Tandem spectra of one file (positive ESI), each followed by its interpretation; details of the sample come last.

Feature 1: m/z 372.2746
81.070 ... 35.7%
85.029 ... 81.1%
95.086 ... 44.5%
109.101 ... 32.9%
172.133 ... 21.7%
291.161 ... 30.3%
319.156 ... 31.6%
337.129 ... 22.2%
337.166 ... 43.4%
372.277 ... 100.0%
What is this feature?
Ion C20H38NO5+, likely [M+H]+ of C20H37NO5; structure open. Elutes at 381 s.
Peak formulas, by exact mass: 81.070 = C6H9+; 85.029 = C4H5O2+; 95.086 = C7H11+; 109.101 = C8H13+; 172.133 = C9H18NO2+; 372.277 = C20H38NO5+ (precursor)

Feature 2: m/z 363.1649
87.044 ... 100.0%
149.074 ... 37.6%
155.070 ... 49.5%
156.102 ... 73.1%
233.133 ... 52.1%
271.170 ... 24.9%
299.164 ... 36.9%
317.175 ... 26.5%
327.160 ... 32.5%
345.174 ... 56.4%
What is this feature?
Ion C16H27O9+, likely [M+H]+ of C16H26O9; structure open. Elutes at 382 s.
Chance of each structure: CC(O)CC(=O)OC(C)CC(=O)OC(C)CC(=O)OC(C)CC(=O)O as [M+H]+ (0.51); CC(O)CC(=O)OCC(O)C(COC(=O)CC(C)O)OC(=O)CC(C)O as [M+H-H2O]+ (0.05); other (0.44)
Peak formulas, by exact mass: 87.044 = C4H7O2+; 155.070 = C8H11O3+

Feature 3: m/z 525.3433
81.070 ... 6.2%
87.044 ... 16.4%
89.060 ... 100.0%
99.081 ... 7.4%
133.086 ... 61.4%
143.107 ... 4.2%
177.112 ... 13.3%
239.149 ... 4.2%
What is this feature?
Low-mass fragments fit 133.086 C6H13O3+, 99.081 C6H11O+, 89.060 C4H9O2+, 87.044 C4H7O2+, 81.070 C6H9+. Formula candidates: C29H49O8+, score 0.45. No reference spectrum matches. Elutes at 385 s.

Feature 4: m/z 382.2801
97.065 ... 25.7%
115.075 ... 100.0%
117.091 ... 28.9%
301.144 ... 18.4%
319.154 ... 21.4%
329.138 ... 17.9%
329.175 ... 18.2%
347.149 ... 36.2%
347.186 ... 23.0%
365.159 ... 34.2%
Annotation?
Ion C18H40NO7+, likely [M+NH4]+ of C18H36O7; structure open. Much of the strong signal is not assigned to this ion. Elutes at 393 s.

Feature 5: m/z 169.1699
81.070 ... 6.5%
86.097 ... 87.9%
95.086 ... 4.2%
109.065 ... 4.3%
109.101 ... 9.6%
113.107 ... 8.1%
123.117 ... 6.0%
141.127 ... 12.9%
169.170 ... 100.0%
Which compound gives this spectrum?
Ion C10H21N2+, likely [M+H]+ of C10H20N2; structure open. Elutes at 399 s.
Peak formulas, by exact mass: 81.070 = C6H9+ (loss of C4H12N2); 86.097 = C5H12N+ (loss of C5H9N); 95.086 = C7H11+ (loss of C3H10N2); 109.101 = C8H13+ (loss of C2H8N2); 113.107 = C6H13N2+ (loss of C4H8); 123.117 = C9H15+ (loss of CH6N2); 169.170 = C10H21N2+ (precursor)

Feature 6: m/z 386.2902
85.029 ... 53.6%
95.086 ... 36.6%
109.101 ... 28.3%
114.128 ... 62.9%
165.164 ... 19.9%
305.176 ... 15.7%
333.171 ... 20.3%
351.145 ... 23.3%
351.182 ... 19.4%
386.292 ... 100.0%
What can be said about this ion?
Best ion formula, uncertain: C21H40NO5+. Elutes at 401 s.
Peak formulas, by exact mass: 85.029 = C4H5O2+; 95.086 = C7H11+; 109.101 = C8H13+; 114.128 = C7H16N+; 165.164 = C12H21+; 386.292 = C21H40NO5+ (precursor)

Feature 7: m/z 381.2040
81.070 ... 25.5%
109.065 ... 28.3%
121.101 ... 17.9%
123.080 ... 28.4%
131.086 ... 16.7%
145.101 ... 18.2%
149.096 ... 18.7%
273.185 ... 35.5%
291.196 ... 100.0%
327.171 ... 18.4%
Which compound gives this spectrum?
Best ion formula, uncertain: C22H30NaO4+. This ion alone may not settle the call. Elutes at 403 s.
Peak formulas, by exact mass: 81.070 = C6H9+; 109.065 = C7H9O+; 121.101 = C9H13+; 123.080 = C8H11O+; 131.086 = C10H11+; 145.101 = C11H13+; 149.096 = C10H13O+; 273.185 = C18H25O2+; 291.196 = C18H27O3+ (loss of C4H3NaO)

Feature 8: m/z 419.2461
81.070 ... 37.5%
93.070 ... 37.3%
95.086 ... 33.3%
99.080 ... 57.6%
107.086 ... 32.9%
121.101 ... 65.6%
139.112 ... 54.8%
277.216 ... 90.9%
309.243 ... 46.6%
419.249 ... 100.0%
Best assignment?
Low-mass fragments fit 139.112 C9H15O+, 121.101 C9H13+, 107.086 C8H11+, 99.080 C6H11O+, 95.086 C7H11+, 93.070 C7H9+, 81.070 C6H9+. Formula candidates: C23H36N2O3P+, score 0.41; C21H39O6S+, score 0.38; C24H36ClN2O2+, score 0.09. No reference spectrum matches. Elutes at 411 s.

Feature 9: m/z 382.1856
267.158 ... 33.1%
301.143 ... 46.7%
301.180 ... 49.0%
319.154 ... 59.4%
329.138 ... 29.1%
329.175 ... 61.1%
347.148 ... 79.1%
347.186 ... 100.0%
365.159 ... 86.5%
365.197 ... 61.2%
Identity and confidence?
Ion C19H28NO7+, likely [M+NH4]+ of C19H24O7; structure open. Elutes at 413 s.
Peak formulas, by exact mass: 267.158 = C15H23O4+; 301.143 = C18H21O4+ (loss of CH7NO3); 319.154 = C18H23O5+ (loss of CH5NO2); 329.138 = C19H21O5+ (loss of 2 H2O + NH3); 347.148 = C19H23O6+ (loss of H2O + NH3); 365.159 = C19H25O7+ (loss of NH3)

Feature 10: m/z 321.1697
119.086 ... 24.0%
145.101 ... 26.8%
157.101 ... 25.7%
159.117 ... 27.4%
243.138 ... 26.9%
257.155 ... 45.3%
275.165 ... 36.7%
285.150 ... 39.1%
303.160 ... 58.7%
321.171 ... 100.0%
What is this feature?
Ion C18H25O5+, likely [M+H]+ of C18H24O5; structure open. Elutes at 413 s.
Peak formulas, by exact mass: 119.086 = C9H11+; 145.101 = C11H13+; 157.101 = C12H13+; 159.117 = C12H15+; 243.138 = C16H19O2+ (loss of C2H6O3); 257.155 = C17H21O2+ (loss of CH2O2 + H2O); 275.165 = C17H23O3+ (loss of CH2O2); 285.150 = C18H21O3+ (loss of 2 H2O); 303.160 = C18H23O4+ (loss of H2O); 321.171 = C18H25O5+ (precursor)

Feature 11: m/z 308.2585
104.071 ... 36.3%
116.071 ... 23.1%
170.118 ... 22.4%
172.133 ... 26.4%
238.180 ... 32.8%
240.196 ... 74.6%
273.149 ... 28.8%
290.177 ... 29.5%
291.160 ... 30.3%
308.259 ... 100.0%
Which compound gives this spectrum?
Best ion formula, uncertain: C19H34NO2+. Elutes at 414 s.
Peak formulas, by exact mass: 104.071 = C4H10NO2+; 116.071 = C5H10NO2+; 170.118 = C9H16NO2+; 172.133 = C9H18NO2+; 238.180 = C14H24NO2+ (loss of C5H10); 240.196 = C14H26NO2+ (loss of C5H8); 308.259 = C19H34NO2+ (precursor)

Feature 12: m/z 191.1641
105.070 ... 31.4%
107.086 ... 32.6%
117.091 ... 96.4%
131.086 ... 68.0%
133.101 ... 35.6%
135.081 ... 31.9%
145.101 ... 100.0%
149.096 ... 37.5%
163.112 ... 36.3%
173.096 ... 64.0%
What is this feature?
Ion C10H23O3+, likely [M+H]+ of C10H22O3; structure open. Elutes at 414 s.

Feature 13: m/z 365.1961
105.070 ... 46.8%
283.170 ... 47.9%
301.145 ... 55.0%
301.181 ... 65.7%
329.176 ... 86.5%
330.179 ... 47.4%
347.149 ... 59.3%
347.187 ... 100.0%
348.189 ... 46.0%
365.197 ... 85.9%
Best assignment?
Ion C20H29O6+, likely [M+H]+ of C20H28O6; structure open. Elutes at 415 s.
Peak formulas, by exact mass: 105.070 = C8H9+; 283.170 = C19H23O2+ (loss of CH6O4); 301.145 = C18H21O4+ (loss of C2H8O2); 301.181 = C19H25O3+ (loss of CH2O2 + H2O); 329.176 = C20H25O4+ (loss of 2 H2O); 365.197 = C20H29O6+ (precursor)

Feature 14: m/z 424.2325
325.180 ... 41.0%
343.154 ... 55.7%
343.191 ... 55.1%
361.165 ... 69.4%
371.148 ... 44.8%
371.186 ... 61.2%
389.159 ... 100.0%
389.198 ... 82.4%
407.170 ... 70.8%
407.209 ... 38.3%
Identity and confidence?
Ion C22H34NO7+, likely [M+NH4]+ of C22H30O7; structure open. Elutes at 417 s.
Peak formulas, by exact mass: 325.180 = C21H25O3+ (loss of CH9NO4); 343.154 = C20H23O5+ (loss of C2H11NO2); 343.191 = C21H27O4+ (loss of CH7NO3); 361.165 = C20H25O6+ (loss of C2H9NO); 371.186 = C22H27O5+ (loss of 2 H2O + NH3)

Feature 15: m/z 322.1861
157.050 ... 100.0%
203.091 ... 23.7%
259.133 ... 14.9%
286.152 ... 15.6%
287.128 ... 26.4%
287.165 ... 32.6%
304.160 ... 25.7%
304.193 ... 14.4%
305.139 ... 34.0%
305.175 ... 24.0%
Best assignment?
Best ion formula, uncertain: C14H28NO7+. Much of the strong signal is not assigned to this ion. Elutes at 418 s.

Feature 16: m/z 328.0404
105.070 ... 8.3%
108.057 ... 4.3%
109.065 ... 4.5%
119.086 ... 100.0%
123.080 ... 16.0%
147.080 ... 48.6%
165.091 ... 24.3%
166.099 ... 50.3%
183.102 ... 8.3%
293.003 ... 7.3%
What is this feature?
Low-mass fragments fit 123.080 C8H11O+, 119.086 C9H11+, 105.070 C8H9+. Formula candidates: C14H15ClNO4S+, score 0.39. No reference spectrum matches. Elutes at 419 s.

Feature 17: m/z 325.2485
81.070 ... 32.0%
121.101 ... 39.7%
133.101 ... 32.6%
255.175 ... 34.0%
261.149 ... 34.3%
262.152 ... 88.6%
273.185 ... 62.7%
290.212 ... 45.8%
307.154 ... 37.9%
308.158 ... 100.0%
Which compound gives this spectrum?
Ion C18H33N2O3+, likely [M+H]+ of C18H32N2O3; structure open. A better scan would help confirm this. Elutes at 420 s.
Peak formulas, by exact mass: 81.070 = C6H9+; 121.101 = C9H13+; 133.101 = C10H13+; 290.212 = C18H28NO2+ (loss of H2O + NH3)

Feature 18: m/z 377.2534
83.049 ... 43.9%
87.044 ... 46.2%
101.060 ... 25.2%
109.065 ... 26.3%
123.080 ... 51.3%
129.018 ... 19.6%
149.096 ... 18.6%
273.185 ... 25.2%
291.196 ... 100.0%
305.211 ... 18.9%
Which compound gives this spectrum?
Ion C19H37O7+, likely [M+H]+ of C19H36O7; structure open. Likely class: Fatty Acyls. A better scan would help confirm this. Elutes at 421 s.
Peak formulas, by exact mass: 83.049 = C5H7O+; 87.044 = C4H7O2+; 101.060 = C5H9O2+; 109.065 = C7H9O+; 123.080 = C8H11O+; 129.018 = C5H5O4+; 149.096 = C10H13O+; 273.185 = C18H25O2+; 291.196 = C18H27O3+ (loss of CH10O4); 305.211 = C19H29O3+ (loss of H8O4)

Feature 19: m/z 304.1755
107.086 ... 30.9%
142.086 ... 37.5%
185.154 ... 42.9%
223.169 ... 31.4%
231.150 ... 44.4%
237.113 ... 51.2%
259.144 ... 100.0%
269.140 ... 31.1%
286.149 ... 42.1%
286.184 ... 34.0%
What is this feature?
Composition C14H26NO6+; not identified further. Elutes at 423 s.
Peak formulas, by exact mass: 107.086 = C8H11+; 185.154 = C11H21O2+; 237.113 = C13H17O4+ (loss of CH9NO2)

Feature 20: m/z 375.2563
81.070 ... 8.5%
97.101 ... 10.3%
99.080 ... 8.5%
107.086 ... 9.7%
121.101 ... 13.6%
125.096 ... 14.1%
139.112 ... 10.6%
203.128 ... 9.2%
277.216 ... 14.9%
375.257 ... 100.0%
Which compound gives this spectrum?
Formula candidates: C20H39O4S+, score 0.50. The first would be C20H38O4S as [M+H]+. Assuming C20H39O4S+: assigned ions: 277.216 C18H29O2+, 203.128 C10H19O4+, 139.112 C9H15O+, 125.096 C8H13O+, 121.101 C9H13+, 107.086 C8H11+, 99.080 C6H11O+, 97.101 C7H13+, 81.070 C6H9+. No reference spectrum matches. Elutes at 423 s.

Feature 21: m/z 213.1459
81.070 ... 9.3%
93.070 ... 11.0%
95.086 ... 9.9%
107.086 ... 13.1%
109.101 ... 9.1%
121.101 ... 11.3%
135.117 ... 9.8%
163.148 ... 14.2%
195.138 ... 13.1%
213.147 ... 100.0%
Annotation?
Best ion formula, uncertain: C10H22NaO3+. This ion alone may not settle the call. Elutes at 424 s.

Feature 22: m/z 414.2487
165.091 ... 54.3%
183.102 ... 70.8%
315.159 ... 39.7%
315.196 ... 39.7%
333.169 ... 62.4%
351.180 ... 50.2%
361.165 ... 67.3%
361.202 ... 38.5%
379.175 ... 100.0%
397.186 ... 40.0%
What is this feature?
Ion C21H36NO7+, likely [M+NH4]+ of C21H32O7; structure open. Elutes at 424 s.
Peak formulas, by exact mass: 165.091 = C10H13O2+; 183.102 = C10H15O3+; 315.159 = C19H23O4+ (loss of C2H13NO3); 315.196 = C20H27O3+ (loss of CH9NO4); 333.169 = C19H25O5+ (loss of C2H11NO2); 351.180 = C19H27O6+ (loss of C2H9NO); 361.202 = C21H29O5+ (loss of 2 H2O + NH3)

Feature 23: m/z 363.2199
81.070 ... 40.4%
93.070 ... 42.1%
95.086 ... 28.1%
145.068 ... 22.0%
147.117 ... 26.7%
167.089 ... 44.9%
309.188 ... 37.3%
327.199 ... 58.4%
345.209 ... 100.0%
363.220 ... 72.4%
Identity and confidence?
Best ion formula, uncertain: C18H35O5S+. Elutes at 426 s.
Peak formulas, by exact mass: 81.070 = C6H9+; 93.070 = C7H9+; 95.086 = C7H11+; 145.068 = C7H13OS+; 147.117 = C11H15+; 167.089 = C10H15S+; 309.188 = C18H29O2S+ (loss of 3 H2O); 327.199 = C18H31O3S+ (loss of 2 H2O); 345.209 = C18H33O4S+ (loss of H2O); 363.220 = C18H35O5S+ (precursor)

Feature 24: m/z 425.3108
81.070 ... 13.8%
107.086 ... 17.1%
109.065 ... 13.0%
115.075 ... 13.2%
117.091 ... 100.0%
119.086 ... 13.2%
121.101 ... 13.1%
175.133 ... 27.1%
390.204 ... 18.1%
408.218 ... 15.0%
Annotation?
Likely PPG (7), CC(O)COC(C)COC(C)COC(C)COC(C)COC(C)COC(C)CO or a close isomer (C21H44O8, [M+H]+). Elutes at 430 s.
Chance of each structure for C21H44O8 [M+H]+: PPG (7), CC(O)COC(C)COC(C)COC(C)COC(C)COC(C)COC(C)CO (0.33); other (0.67)
Peak formulas, by exact mass: 81.070 = C6H9+; 107.086 = C8H11+; 109.065 = C7H9O+; 115.075 = C6H11O2+; 117.091 = C6H13O2+; 119.086 = C9H11+; 121.101 = C9H13+; 175.133 = C9H19O3+

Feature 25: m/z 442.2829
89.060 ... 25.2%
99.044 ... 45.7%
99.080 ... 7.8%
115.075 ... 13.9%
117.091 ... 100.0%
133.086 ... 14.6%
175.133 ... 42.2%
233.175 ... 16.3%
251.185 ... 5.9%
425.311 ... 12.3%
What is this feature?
Low-mass fragments fit 133.086 C6H13O3+, 117.091 C6H13O2+, 115.075 C6H11O2+, 99.080 C6H11O+, 99.044 C5H7O2+, 89.060 C4H9O2+. Formula candidates: C20H44NO7S+, score 0.08. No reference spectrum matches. Elutes at 433 s.

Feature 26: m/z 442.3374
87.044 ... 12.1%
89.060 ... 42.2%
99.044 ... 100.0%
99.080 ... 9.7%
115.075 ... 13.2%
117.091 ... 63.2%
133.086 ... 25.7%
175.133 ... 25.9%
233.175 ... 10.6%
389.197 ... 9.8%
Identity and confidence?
[M+NH4]+ of C21H44O8; a weak lead is PPG (7), CC(O)COC(C)COC(C)COC(C)COC(C)COC(C)COC(C)CO or something close to it. Elutes at 437 s.
Peak formulas, by exact mass: 87.044 = C4H7O2+; 89.060 = C4H9O2+; 99.044 = C5H7O2+; 99.080 = C6H11O+; 115.075 = C6H11O2+; 117.091 = C6H13O2+; 133.086 = C6H13O3+; 175.133 = C9H19O3+; 233.175 = C12H25O4+

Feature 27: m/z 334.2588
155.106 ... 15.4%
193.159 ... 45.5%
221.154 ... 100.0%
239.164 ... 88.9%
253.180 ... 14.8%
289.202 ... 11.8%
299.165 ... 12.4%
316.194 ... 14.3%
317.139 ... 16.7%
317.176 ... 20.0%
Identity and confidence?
Ion C17H36NO5+, likely [M+NH4]+ of C17H32O5; structure open. Elutes at 438 s.
Peak formulas, by exact mass: 155.106 = C9H15O2+; 221.154 = C14H21O2+; 239.164 = C14H23O3+ (loss of C3H13NO2); 253.180 = C15H25O3+ (loss of C2H11NO2); 289.202 = C15H29O5+ (loss of C2H7N)

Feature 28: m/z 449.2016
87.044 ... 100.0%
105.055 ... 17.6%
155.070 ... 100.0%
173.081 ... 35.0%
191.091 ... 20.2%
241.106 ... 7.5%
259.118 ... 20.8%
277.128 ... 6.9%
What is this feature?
Tentatively CC(O)CC(=O)OC(C)CC(=O)OC(C)CC(=O)OC(C)CC(=O)OC(C)CC(=O)O (C20H32O11, [M+H]+). Elutes at 439 s.
Chance of each structure: CC(O)CC(=O)OC(C)CC(=O)OC(C)CC(=O)OC(C)CC(=O)OC(C)CC(=O)O as [M+H]+ (0.51); CC(O)CC(=O)OC(C)CC(=O)OCC(OC(=O)CC(C)OC(=O)CC(C)O)C(O)CO as [M+H-H2O]+ (0.06); CC(O)CC(=O)OC(C)CC(=O)OCC(O)C(O)COC(=O)CC(C)OC(=O)CC(C)O as [M+H-H2O]+ (0.05); CC(O)CC(=O)OC(C)CC(=O)OC(CO)C(CO)OC(=O)CC(C)OC(=O)CC(C)O as [M+H-H2O]+ (0.05); CC(O)CC(=O)OCC(OC(=O)CC(C)O)C(COC(=O)CC(C)O)OC(=O)CC(C)O as [M+H-H2O]+ (0.04); other (0.29)
Peak formulas, by exact mass: 87.044 = C4H7O2+; 105.055 = C4H9O3+; 155.070 = C8H11O3+; 173.081 = C8H13O4+; 191.091 = C8H15O5+; 241.106 = C12H17O5+; 259.118 = C12H19O6+; 277.128 = C12H21O7+

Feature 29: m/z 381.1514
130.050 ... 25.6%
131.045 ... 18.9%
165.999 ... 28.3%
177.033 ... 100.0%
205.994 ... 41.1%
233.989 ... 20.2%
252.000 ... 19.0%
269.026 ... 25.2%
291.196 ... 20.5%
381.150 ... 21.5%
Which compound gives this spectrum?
Best ion formula, uncertain: C15H29N2O5S2+. Elutes at 439 s.
Peak formulas, by exact mass: 130.050 = C5H8NO3+; 131.045 = C4H7N2O3+; 165.999 = C4H8NO2S2+; 205.994 = C6H8NO3S2+; 252.000 = C7H10NO5S2+; 269.026 = C7H13N2O5S2+; 381.150 = C15H29N2O5S2+ (precursor)

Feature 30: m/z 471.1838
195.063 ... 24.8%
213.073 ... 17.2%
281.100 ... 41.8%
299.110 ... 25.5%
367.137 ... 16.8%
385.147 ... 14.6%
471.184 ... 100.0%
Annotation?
Likely CC(O)CC(=O)OC(C)CC(=O)OC(C)CC(=O)OC(C)CC(=O)OC(C)CC(=O)O (C20H32O11, [M+Na]+). Elutes at 440 s.
Chance of each structure for C20H32O11 [M+Na]+: CC(O)CC(=O)OC(C)CC(=O)OC(C)CC(=O)OC(C)CC(=O)OC(C)CC(=O)O (0.78); other (0.22)
Peak formulas, by exact mass: 195.063 = C8H12NaO4+; 213.073 = C8H14NaO5+; 281.100 = C12H18NaO6+; 299.110 = C12H20NaO7+; 367.137 = C16H24NaO8+; 385.147 = C16H26NaO9+ (loss of C4H6O2); 471.184 = C20H32NaO11+ (precursor)

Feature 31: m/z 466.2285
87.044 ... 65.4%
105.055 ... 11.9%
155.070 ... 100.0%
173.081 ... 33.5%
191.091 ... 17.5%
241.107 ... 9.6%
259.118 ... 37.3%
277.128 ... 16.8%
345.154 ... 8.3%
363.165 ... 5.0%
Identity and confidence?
Likely CC(O)CC(=O)OC(C)CC(=O)OC(C)CC(=O)OC(C)CC(=O)OC(C)CC(=O)O (C20H32O11, [M+NH4]+). Elutes at 441 s.
Chance of each structure for C20H32O11 [M+NH4]+: CC(O)CC(=O)OC(C)CC(=O)OC(C)CC(=O)OC(C)CC(=O)OC(C)CC(=O)O (0.74); other (0.26)
Peak formulas, by exact mass: 87.044 = C4H7O2+; 105.055 = C4H9O3+; 155.070 = C8H11O3+; 173.081 = C8H13O4+; 191.091 = C8H15O5+; 241.107 = C12H17O5+; 259.118 = C12H19O6+; 277.128 = C12H21O7+; 345.154 = C16H25O8+; 363.165 = C16H27O9+

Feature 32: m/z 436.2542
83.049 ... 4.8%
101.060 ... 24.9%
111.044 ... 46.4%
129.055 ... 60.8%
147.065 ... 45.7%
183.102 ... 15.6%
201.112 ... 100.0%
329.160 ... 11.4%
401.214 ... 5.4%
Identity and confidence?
Tentatively (AA-BD)2 linear, O=C(O)CCCCC(=O)OCCCCOC(=O)CCCCC(=O)OCCCCO (C20H34O9, [M+NH4]+). Elutes at 447 s.
Chance of each structure for C20H34O9 [M+NH4]+: (AA-BD)2 linear, O=C(O)CCCCC(=O)OCCCCOC(=O)CCCCC(=O)OCCCCO (0.63); other (0.37)
Peak formulas, by exact mass: 83.049 = C5H7O+; 101.060 = C5H9O2+; 111.044 = C6H7O2+; 129.055 = C6H9O3+; 147.065 = C6H11O4+; 183.102 = C10H15O3+; 201.112 = C10H17O4+

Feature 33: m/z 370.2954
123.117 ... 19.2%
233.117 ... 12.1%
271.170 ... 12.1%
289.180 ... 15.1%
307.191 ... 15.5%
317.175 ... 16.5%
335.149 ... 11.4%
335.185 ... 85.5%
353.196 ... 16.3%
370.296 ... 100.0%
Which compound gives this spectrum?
Best ion formula, uncertain: C21H40NO4+. Much of the strong signal is not assigned to this ion. Elutes at 448 s.

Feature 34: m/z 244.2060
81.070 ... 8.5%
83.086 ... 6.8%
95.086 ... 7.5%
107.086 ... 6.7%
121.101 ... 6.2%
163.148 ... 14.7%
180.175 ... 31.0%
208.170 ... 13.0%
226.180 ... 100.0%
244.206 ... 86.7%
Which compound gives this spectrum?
Composition C17H26N+; not identified further. A better scan would help confirm this. Elutes at 449 s.

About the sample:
Source given for the study: environmental samples
Mass spectrometer: Q Exactive
Study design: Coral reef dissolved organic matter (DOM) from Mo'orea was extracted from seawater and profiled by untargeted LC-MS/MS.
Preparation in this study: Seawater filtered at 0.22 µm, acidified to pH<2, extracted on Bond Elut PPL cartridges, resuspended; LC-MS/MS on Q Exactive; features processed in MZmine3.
Setting: coral reef, Mo'orea
Material: seawater DOM (PPL extract)
Method: Q Exactive LC-MS/MS, PPL extract
Data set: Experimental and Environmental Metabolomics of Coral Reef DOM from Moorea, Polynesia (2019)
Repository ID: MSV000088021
